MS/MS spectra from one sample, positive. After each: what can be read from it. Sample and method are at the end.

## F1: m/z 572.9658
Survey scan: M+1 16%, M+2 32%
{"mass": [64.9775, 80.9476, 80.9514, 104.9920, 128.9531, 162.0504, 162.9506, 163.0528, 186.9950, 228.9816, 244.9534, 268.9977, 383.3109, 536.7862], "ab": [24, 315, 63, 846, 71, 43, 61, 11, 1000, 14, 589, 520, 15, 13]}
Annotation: Reads as salt cluster ion (C12H18O12ClNa8+). Estimated probability 0.81. Eluted at 73 s.

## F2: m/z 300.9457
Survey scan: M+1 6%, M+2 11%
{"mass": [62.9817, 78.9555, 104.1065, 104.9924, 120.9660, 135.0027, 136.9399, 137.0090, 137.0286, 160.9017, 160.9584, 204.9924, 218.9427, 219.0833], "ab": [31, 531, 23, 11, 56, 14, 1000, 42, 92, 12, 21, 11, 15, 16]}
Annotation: Likely inorganic or metal-containing ion. Estimated probability 0.80. Eluted at 73 s.

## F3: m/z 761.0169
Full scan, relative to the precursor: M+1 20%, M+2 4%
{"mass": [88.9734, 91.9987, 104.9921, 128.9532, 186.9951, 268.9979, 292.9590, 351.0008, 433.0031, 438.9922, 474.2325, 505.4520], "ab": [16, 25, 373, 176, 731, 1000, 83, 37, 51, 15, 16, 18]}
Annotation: Reads as salt cluster ion (C18H27O18Na10+). Estimated probability 0.85. Eluted at 75 s.

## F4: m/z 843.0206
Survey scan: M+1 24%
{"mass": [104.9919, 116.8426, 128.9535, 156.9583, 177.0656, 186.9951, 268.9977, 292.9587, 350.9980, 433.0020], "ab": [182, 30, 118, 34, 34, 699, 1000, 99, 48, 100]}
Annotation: Reads as salt cluster ion (C20H30O20Na11+). Estimated probability 0.67. Eluted at 75 s.

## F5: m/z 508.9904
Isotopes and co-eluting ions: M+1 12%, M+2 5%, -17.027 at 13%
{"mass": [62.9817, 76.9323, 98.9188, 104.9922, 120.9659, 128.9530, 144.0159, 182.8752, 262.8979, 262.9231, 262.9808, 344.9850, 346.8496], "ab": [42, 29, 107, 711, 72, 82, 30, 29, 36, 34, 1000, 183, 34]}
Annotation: Likely inorganic or metal-containing ion. Estimated probability 0.80. Eluted at 76 s.

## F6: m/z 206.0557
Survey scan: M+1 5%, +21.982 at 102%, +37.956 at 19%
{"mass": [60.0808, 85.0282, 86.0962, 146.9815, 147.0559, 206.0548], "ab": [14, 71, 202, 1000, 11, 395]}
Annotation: [M+Na]+ of C5H14NO4P, probably Phosphocholine, C[N+](C)(C)CCOP(=O)([O-])O. Estimated probability 0.90. Eluted at 77 s.
Peaks:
- m/z 206.0548 precursor
- m/z 146.9815 C2H5NaO4P+
- m/z 86.0962 C5H12N+
Ranked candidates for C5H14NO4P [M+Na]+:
- Phosphocholine, C[N+](C)(C)CCOP(=O)([O-])O, p=0.90
- other, p=0.10

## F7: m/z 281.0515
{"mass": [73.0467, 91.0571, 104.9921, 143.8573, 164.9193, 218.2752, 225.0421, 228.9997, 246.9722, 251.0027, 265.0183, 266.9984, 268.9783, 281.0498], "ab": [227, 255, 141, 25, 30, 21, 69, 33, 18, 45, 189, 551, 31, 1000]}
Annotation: Likely siloxane background ion. Estimated probability 0.95. Eluted at 91 s.

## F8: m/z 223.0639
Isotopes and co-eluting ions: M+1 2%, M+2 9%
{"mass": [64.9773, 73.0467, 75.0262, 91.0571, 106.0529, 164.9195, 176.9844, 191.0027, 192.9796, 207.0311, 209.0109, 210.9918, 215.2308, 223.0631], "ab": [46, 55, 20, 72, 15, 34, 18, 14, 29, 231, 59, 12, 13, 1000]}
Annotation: Likely siloxane background ion. Estimated probability 0.95. Eluted at 164 s.

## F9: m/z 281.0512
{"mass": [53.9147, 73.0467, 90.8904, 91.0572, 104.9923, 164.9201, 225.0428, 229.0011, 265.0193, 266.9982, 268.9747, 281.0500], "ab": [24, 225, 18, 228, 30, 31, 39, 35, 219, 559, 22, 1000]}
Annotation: Likely siloxane background ion. Estimated probability 0.95. Eluted at 167 s.

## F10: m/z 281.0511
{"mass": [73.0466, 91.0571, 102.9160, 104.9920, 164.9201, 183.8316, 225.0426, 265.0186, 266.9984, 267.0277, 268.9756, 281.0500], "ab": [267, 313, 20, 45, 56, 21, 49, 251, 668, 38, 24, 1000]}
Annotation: Likely siloxane background ion. Estimated probability 0.95. Eluted at 212 s.

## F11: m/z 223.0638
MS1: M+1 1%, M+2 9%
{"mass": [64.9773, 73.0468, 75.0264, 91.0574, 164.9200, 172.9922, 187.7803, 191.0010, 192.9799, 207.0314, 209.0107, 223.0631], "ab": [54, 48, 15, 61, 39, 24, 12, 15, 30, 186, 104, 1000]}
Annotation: Likely siloxane background ion. Estimated probability 0.95. Eluted at 222 s.

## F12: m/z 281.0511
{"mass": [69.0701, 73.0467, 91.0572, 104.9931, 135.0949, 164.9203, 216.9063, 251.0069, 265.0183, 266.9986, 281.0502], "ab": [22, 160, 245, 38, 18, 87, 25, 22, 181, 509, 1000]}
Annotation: Likely siloxane background ion. Estimated probability 0.95. Eluted at 244 s.

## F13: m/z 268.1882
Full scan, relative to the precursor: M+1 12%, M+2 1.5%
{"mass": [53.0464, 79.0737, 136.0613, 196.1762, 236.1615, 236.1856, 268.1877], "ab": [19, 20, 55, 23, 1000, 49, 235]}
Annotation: Neutral losses: CH4O to 236.1615. By mass alone: 136.0613 C5H6N5+. No formula scored well. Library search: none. Eluted at 251 s.

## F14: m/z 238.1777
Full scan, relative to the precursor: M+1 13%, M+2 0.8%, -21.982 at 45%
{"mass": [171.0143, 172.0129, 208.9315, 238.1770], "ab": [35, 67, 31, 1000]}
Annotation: Composition C12H25NNaO2+; not identified further. This ion alone may not settle the call. Eluted at 258 s.

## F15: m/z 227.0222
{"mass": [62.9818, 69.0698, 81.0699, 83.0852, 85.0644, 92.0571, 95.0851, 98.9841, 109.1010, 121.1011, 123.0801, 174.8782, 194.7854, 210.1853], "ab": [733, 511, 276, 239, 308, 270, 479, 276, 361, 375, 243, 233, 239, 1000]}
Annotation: By mass alone: 85.0644 C5H9O+, 69.0698 C5H9+. No formula scored well. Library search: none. The spectrum may be mixed. Eluted at 263 s.

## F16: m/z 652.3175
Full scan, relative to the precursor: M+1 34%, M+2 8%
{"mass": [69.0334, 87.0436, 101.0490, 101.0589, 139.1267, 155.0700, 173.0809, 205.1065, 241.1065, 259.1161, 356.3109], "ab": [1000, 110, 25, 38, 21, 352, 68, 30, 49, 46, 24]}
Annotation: Likely formula C29H46O15 ([M+NH4]+, ion C29H50NO15+). Likely class: Carboxylic acids and derivatives. Estimated probability 0.85. Eluted at 271 s.
Peaks:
- m/z 259.1161 C12H19O6+
- m/z 241.1065 C12H17O5+
- m/z 173.0809 C8H13O4+
- m/z 155.0700 C8H11O3+
- m/z 87.0436 C4H7O2+
- m/z 69.0334 C4H5O+
Ranked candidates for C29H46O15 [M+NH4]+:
- COC(=O)CC(C)OC(=O)CC(C)OC(=O)CC(C)OC(=O)CC(C)OC(=O)CC(C)OC(=O)CC(C)OC(=O)CC(C)O (in silico), p=0.17
- other, p=0.83

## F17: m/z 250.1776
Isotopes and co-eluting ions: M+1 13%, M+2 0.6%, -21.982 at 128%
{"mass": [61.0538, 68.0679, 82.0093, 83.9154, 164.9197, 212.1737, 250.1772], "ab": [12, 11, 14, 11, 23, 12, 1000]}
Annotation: Composition C13H25NNaO2+; not identified further. This ion alone may not settle the call. Eluted at 276 s.

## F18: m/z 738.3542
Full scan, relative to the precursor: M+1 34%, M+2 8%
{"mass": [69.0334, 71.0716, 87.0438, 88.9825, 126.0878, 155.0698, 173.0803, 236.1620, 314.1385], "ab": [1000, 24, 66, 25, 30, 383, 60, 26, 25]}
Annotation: Likely formula C33H52O17 ([M+NH4]+, ion C33H56NO17+). Estimated probability 0.78. Eluted at 277 s.
Peaks:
- m/z 173.0803 C8H13O4+
- m/z 155.0698 C8H11O3+
- m/z 87.0438 C4H7O2+
- m/z 69.0334 C4H5O+
Ranked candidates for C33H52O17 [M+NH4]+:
- COC(=O)CC(C)OC(=O)CC(C)OC(=O)CC(C)OC(=O)CC(C)OC(=O)CC(C)OC(=O)CC(C)OC(=O)CC(C)OC(=O)CC(C)O (in silico), p=0.20
- other, p=0.80

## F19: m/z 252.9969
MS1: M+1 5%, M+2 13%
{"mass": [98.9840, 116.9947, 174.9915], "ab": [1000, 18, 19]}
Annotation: Likely inorganic or metal-containing ion. A better scan would help confirm this. Estimated probability 0.78. Eluted at 278 s.

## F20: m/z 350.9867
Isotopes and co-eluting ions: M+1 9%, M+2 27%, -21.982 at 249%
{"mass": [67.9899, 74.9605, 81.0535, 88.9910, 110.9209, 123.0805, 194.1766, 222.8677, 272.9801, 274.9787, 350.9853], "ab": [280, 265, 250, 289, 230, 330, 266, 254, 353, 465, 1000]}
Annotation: Best ion formula, uncertain: C9H18Cl3NaO4P+. What was isolated is the M+2 isotope of that ion. Eluted at 280 s.

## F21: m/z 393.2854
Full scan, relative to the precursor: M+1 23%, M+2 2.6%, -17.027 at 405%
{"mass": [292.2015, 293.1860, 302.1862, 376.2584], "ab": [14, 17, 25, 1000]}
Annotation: Best ion formula, uncertain: C21H37N4O3+. Estimated probability 0.68. Eluted at 282 s.
Peaks:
- m/z 376.2584 C21H34N3O3+
Ranked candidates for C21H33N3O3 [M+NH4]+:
- CC(C)(C)C(=O)Nc1cc(NC(=O)C(C)(C)C)cc(NC(=O)C(C)(C)C)c1, p=0.50
- other, p=0.50

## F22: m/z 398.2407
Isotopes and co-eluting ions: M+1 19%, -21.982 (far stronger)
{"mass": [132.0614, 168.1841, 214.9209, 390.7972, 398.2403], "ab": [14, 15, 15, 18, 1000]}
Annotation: Composition C21H33N3NaO3+; not identified further. This ion alone may not settle the call. Eluted at 282 s.

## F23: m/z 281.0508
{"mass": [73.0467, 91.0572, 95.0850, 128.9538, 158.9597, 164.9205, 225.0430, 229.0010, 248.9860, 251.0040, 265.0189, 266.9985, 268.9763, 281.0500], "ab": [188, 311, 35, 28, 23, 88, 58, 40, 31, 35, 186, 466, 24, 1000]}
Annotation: Likely siloxane background ion. Estimated probability 0.95. Eluted at 283 s.

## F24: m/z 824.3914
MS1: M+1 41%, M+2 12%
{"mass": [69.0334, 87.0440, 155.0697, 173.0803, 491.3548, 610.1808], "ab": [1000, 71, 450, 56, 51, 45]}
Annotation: By mass alone: 155.0697 C8H11O3+, 87.0440 C4H7O2+, 69.0334 C4H5O+. No formula scored well. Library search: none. Eluted at 287 s.

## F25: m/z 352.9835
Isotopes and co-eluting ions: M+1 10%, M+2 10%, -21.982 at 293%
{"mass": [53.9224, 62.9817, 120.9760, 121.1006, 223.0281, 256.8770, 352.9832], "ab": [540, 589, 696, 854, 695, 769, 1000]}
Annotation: Likely inorganic or metal-containing ion. Estimated probability 0.65. Eluted at 289 s.

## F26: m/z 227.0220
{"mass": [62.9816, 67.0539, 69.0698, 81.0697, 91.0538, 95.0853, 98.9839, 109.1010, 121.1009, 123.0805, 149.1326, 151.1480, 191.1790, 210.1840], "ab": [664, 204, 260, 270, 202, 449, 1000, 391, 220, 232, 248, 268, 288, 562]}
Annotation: By mass alone: 91.0538 C7H7+, 69.0698 C5H9+, 67.0539 C5H7+. Commonly read as 91.0538 (benzyl or tropylium), though other structures fit. No formula scored well. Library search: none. The spectrum may be mixed. Eluted at 291 s.

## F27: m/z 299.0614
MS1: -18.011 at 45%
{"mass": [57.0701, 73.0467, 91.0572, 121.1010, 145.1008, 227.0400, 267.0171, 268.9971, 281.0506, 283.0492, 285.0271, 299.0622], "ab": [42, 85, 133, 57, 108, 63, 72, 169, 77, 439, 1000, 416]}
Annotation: No formula scored well. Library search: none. Eluted at 292 s.

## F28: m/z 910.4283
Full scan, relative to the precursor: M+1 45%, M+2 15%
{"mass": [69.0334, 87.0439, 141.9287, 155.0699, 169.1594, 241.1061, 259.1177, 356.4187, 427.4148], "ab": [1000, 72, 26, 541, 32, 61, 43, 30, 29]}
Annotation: By mass alone: 155.0699 C8H11O3+, 87.0439 C4H7O2+, 69.0334 C4H5O+. No formula scored well. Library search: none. Eluted at 293 s.

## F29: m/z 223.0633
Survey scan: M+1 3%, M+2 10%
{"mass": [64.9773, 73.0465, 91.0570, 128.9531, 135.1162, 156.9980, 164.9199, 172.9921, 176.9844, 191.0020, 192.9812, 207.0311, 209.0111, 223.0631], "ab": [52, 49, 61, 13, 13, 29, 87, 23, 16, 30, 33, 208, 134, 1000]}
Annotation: Likely siloxane background ion. Estimated probability 0.95. Eluted at 294 s.

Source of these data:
Source: Homo sapiens
MS platform: Thermo Q Exactive Orbitrap
Genotype: wild type
Material: lung cancer cells
Time: 24 hours
Strain: A549
Method: reversed phase C18, positive mode
Sample: treatment: 10pc FBS and [U-13C6] glucose
Dataset: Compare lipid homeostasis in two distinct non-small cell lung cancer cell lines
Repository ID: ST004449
